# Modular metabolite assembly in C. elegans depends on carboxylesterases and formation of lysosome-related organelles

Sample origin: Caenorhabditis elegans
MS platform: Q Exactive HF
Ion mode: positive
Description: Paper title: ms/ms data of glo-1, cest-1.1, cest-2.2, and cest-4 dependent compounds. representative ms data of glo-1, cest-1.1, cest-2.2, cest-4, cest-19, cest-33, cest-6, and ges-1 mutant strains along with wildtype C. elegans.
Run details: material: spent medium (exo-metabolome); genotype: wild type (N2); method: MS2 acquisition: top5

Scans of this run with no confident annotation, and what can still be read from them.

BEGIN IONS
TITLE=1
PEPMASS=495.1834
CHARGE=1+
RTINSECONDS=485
125.0045 57
139.1743 62
171.1492 70
184.1492 60
219.0634 314 C10H12NaO4+
273.1123 77 C16H17O4+
288.1340 68
317.0989 287
327.1193 83
332.1235 944 C16H21NaO6+•
333.1315 799 C16H22NaO6+
335.8498 63
495.1826 999 C22H32NaO11+ (precursor)
END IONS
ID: Best ion formula, uncertain: C22H32NaO11+. Confidence 0.70.

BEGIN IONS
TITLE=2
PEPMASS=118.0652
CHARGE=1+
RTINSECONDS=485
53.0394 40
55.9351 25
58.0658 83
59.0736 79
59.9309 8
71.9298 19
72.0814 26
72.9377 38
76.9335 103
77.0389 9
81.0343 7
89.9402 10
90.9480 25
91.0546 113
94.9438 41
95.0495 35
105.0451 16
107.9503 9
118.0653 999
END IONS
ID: Composition C8H8N+; not identified further.

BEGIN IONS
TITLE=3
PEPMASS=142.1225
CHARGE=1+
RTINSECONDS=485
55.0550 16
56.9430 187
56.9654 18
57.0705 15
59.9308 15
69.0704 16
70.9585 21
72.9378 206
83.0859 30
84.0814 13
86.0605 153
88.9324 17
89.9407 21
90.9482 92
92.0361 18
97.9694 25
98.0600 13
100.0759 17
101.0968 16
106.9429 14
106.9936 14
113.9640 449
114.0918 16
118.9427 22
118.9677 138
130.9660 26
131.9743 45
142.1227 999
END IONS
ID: Reads as inorganic or metal-containing ion. Confidence 0.80.
